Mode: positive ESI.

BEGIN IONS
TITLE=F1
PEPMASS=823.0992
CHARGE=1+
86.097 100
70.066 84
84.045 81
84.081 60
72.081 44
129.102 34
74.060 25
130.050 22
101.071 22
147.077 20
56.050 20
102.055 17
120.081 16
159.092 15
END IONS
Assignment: By mass alone: 159.092 C10H11N2+, 147.077 C5H11N2O3+, 130.050 C5H8NO3+, 129.102 C6H13N2O+, 120.081 C8H10N+, 102.055 C4H8NO2+, 101.071 C4H9N2O+, 86.097 C5H12N+, 84.081 C5H10N+, 84.045 C4H6NO+, 74.060 C3H8NO+, 72.081 C4H10N+, 70.066 C4H8N+, 56.050 C3H6N+. Retention time: 250 s.

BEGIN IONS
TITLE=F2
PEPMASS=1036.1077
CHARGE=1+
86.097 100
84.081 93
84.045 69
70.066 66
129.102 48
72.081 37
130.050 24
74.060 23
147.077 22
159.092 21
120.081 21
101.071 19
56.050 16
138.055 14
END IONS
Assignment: By mass alone: 159.092 C10H11N2+, 147.077 C5H11N2O3+, 138.055 C7H8NO2+, 130.050 C5H8NO3+, 129.102 C6H13N2O+, 120.081 C8H10N+, 101.071 C4H9N2O+, 86.097 C5H12N+, 84.081 C5H10N+, 84.045 C4H6NO+, 74.060 C3H8NO+, 72.081 C4H10N+, 70.066 C4H8N+, 56.050 C3H6N+. Retention time: 251 s.

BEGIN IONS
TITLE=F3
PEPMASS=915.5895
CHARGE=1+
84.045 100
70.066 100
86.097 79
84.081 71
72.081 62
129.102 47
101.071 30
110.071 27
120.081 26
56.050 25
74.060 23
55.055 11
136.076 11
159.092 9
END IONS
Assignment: By mass alone: 159.092 C10H11N2+, 136.076 C8H10NO+, 129.102 C6H13N2O+, 120.081 C8H10N+, 110.071 C5H8N3+, 101.071 C4H9N2O+, 86.097 C5H12N+, 84.081 C5H10N+, 84.045 C4H6NO+, 74.060 C3H8NO+, 72.081 C4H10N+, 70.066 C4H8N+, 56.050 C3H6N+. Retention time: 252 s.

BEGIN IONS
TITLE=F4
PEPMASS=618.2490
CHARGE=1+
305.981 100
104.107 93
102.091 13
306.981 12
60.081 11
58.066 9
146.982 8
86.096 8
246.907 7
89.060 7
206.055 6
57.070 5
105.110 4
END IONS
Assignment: By mass alone: 104.107 C5H14NO+, 102.091 C5H12NO+, 89.060 C4H9O2+, 86.096 C5H12N+, 60.081 C3H10N+, 58.066 C3H8N+, 57.070 C4H9+. Retention time: 299 s.

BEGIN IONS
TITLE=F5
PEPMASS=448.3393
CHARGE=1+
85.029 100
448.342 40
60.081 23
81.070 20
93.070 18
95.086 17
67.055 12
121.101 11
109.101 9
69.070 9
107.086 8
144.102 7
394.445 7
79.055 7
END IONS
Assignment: Tentative composition C22H46N3O6+. Another ion of the same compound would help confirm this. Confidence 0.80. Retention time: 303 s.
Assigned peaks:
- 60.081: C3H10N+
- 67.055: C5H7+
- 69.070: C5H9+
- 79.055: C6H7+
- 81.070: C6H9+
- 85.029: C4H5O2+
- 93.070: C7H9+
- 95.086: C7H11+
- 107.086: C8H11+
- 109.101: C8H13+
- 121.101: C9H13+
- 144.102: C7H14NO2+
- 448.342: C22H46N3O6+ (precursor)

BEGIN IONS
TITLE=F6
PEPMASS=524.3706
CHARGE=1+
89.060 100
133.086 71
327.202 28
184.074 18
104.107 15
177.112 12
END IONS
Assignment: Tentative composition C26H55NO7P+. A better scan would help confirm this. Confidence 0.89. Retention time: 363 s.
Assigned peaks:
- 104.107: C5H14NO+
- 184.074: C5H15NO4P+

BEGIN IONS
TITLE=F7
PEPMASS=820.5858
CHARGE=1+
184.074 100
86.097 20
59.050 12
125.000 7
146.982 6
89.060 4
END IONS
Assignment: Tentative composition C47H83NO8P+. Retention time: 452 s.
Assigned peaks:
- 59.050: C3H7O+
- 86.097: C5H12N+
- 125.000: C2H6O4P+
- 184.074: C5H15NO4P+

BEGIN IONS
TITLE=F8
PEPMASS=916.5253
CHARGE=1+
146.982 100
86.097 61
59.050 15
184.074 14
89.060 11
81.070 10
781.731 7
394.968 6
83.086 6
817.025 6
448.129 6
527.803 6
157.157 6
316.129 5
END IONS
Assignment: By mass alone: 89.060 C4H9O2+, 86.097 C5H12N+, 83.086 C6H11+, 81.070 C6H9+, 59.050 C3H7O+. Retention time: 489 s.

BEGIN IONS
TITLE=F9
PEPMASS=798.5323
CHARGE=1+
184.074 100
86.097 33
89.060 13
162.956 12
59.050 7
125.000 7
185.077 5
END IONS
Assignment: By mass alone: 89.060 C4H9O2+, 86.097 C5H12N+, 59.050 C3H7O+. Retention time: 492 s.

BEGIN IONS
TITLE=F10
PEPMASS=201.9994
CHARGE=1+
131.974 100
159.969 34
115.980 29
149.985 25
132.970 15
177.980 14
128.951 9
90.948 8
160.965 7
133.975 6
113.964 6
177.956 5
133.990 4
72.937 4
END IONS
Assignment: Likely inorganic or metal-containing ion. Confidence 0.80. Retention time: 517 s.

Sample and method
Species: Mus musculus
Instrument: Q Exactive
Material: serum
Method: C18 positive mode DDA Q Exactive
Title: Maternal Infant Mouse Antibiotics
